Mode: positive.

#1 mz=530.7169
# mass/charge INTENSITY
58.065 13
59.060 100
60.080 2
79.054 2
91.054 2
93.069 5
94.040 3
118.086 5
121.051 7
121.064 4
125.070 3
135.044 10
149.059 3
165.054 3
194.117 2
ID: Fragments with one fitting formula: 59.060 C2H7N2+, 58.065 C3H8N+. Elutes at 4.7 min.

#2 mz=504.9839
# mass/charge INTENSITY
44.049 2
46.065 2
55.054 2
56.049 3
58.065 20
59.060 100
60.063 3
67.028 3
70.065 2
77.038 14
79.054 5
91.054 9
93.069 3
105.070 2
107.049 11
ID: Fragments with one fitting formula: 107.049 C7H7O+, 91.054 C7H7+, 77.038 C6H5+, 59.060 C2H7N2+, 58.065 C3H8N+. Tentative formulas, best first: C15H9N2O18+ (score 0.43, explains 77%). Elutes at 4.7 min.

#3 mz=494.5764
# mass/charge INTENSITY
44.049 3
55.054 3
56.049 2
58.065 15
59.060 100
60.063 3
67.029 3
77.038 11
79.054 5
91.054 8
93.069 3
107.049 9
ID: Fragments with one fitting formula: 107.049 C7H7O+, 91.054 C7H7+, 77.038 C6H5+, 59.060 C2H7N2+, 58.065 C3H8N+. Elutes at 4.8 min.

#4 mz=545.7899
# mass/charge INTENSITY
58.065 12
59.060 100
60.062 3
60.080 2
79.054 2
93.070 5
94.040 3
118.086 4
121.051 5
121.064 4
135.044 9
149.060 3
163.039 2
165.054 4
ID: Fragments with one fitting formula: 59.060 C2H7N2+, 58.065 C3H8N+. Elutes at 4.8 min.

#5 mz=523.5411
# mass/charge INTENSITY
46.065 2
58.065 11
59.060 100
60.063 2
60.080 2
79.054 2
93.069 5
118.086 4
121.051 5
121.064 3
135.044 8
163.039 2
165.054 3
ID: Fragments with one fitting formula: 59.060 C2H7N2+, 58.065 C3H8N+. Elutes at 4.9 min.

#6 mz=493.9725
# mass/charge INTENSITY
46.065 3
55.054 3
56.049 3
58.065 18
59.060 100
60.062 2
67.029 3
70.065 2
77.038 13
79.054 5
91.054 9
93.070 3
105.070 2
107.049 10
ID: Fragments with one fitting formula: 107.049 C7H7O+, 91.054 C7H7+, 77.038 C6H5+, 59.060 C2H7N2+, 58.065 C3H8N+. Elutes at 4.8 min.

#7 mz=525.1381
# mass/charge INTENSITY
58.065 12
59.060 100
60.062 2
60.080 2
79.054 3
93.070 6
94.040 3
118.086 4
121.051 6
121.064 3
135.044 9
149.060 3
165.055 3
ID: Fragments with one fitting formula: 93.070 C7H9+, 59.060 C2H7N2+, 58.065 C3H8N+. Elutes at 4.8 min.

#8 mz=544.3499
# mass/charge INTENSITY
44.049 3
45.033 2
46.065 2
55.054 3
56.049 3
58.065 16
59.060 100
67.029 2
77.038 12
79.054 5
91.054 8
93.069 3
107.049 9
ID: Fragments with one fitting formula: 107.049 C7H7O+, 91.054 C7H7+, 77.038 C6H5+, 59.060 C2H7N2+, 58.065 C3H8N+. Elutes at 4.8 min.

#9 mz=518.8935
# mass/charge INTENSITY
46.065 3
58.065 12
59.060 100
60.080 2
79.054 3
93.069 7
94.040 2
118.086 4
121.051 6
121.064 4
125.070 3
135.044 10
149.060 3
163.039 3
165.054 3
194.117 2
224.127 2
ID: Fragments with one fitting formula: 93.069 C7H9+, 59.060 C2H7N2+, 58.065 C3H8N+. Elutes at 4.8 min.

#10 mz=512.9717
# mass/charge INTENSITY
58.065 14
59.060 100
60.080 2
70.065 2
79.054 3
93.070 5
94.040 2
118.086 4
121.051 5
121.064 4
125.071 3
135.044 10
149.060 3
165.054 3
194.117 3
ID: Fragments with one fitting formula: 93.070 C7H9+, 59.060 C2H7N2+, 58.065 C3H8N+. Elutes at 4.7 min.

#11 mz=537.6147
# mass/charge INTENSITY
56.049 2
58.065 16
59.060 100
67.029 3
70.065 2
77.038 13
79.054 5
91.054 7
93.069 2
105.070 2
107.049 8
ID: Fragments with one fitting formula: 107.049 C7H7O+, 91.054 C7H7+, 77.038 C6H5+, 59.060 C2H7N2+, 58.065 C3H8N+. Elutes at 4.9 min.

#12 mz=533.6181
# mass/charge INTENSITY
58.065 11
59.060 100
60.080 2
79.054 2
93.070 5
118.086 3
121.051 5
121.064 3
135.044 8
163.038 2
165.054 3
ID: Fragments with one fitting formula: 59.060 C2H7N2+, 58.065 C3H8N+. Elutes at 4.9 min.

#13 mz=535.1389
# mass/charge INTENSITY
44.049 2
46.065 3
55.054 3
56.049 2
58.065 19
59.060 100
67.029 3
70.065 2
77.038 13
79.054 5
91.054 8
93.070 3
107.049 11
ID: Fragments with one fitting formula: 107.049 C7H7O+, 91.054 C7H7+, 77.038 C6H5+, 59.060 C2H7N2+, 58.065 C3H8N+. Elutes at 4.7 min.

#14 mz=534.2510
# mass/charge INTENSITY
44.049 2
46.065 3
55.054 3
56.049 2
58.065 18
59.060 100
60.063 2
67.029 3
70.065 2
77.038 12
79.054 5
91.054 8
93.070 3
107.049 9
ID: Fragments with one fitting formula: 107.049 C7H7O+, 91.054 C7H7+, 77.038 C6H5+, 59.060 C2H7N2+, 58.065 C3H8N+. Tentative formulas, best first: C31H37ClN3O3+ (score 0.11, explains 87%). Elutes at 4.8 min.

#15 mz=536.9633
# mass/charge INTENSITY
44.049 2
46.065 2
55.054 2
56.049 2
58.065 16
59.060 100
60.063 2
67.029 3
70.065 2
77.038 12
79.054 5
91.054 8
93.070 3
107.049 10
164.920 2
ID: Fragments with one fitting formula: 107.049 C7H7O+, 91.054 C7H7+, 77.038 C6H5+, 59.060 C2H7N2+, 58.065 C3H8N+. Elutes at 4.8 min.

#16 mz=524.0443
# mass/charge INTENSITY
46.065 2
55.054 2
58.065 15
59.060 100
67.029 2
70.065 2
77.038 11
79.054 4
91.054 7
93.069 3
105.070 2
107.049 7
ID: Fragments with one fitting formula: 107.049 C7H7O+, 91.054 C7H7+, 77.038 C6H5+, 59.060 C2H7N2+, 58.065 C3H8N+. Elutes at 4.9 min.

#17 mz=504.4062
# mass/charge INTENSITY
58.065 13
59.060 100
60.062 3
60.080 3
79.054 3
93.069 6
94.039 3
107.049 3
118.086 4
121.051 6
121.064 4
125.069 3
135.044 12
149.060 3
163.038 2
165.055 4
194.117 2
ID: Fragments with one fitting formula: 93.069 C7H9+, 59.060 C2H7N2+, 58.065 C3H8N+. Elutes at 4.7 min.

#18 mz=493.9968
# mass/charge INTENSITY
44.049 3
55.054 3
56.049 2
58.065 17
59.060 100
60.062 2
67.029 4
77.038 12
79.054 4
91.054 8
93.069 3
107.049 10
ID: Fragments with one fitting formula: 107.049 C7H7O+, 91.054 C7H7+, 77.038 C6H5+, 59.060 C2H7N2+, 58.065 C3H8N+. Elutes at 4.8 min.

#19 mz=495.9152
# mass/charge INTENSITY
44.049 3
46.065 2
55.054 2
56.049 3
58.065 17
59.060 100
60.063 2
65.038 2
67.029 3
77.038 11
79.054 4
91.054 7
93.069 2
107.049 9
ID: Fragments with one fitting formula: 107.049 C7H7O+, 91.054 C7H7+, 77.038 C6H5+, 59.060 C2H7N2+, 58.065 C3H8N+. Elutes at 4.9 min.

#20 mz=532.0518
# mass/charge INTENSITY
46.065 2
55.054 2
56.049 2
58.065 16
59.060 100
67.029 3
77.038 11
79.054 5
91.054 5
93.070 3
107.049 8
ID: Fragments with one fitting formula: 107.049 C7H7O+, 91.054 C7H7+, 77.038 C6H5+, 59.060 C2H7N2+, 58.065 C3H8N+. Elutes at 4.9 min.

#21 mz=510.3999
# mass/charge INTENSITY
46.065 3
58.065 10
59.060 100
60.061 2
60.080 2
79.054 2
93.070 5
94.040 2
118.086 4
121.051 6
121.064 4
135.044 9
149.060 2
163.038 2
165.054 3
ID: Fragments with one fitting formula: 93.070 C7H9+, 59.060 C2H7N2+, 58.065 C3H8N+. Elutes at 4.8 min.

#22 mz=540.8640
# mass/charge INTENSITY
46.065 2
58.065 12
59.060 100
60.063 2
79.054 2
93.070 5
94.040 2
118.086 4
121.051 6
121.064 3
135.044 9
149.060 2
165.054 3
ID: Fragments with one fitting formula: 93.070 C7H9+, 59.060 C2H7N2+, 58.065 C3H8N+. Elutes at 4.8 min.

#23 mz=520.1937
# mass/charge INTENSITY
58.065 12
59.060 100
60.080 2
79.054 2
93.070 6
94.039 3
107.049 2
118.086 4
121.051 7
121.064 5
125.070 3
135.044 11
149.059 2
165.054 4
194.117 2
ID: Fragments with one fitting formula: 93.070 C7H9+, 59.060 C2H7N2+, 58.065 C3H8N+. Elutes at 4.7 min.

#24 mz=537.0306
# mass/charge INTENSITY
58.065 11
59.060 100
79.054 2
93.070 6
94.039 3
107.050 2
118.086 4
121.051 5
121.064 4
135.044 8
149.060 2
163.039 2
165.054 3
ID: Fragments with one fitting formula: 93.070 C7H9+, 59.060 C2H7N2+, 58.065 C3H8N+. Elutes at 4.9 min.

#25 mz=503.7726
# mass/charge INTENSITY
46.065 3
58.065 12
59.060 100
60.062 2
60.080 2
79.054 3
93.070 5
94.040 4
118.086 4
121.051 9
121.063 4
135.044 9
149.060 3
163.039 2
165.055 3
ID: Fragments with one fitting formula: 93.070 C7H9+, 59.060 C2H7N2+, 58.065 C3H8N+. Elutes at 4.8 min.

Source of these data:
Organism listed for the study: Water
Material: drinking water passive sampler extract
Method: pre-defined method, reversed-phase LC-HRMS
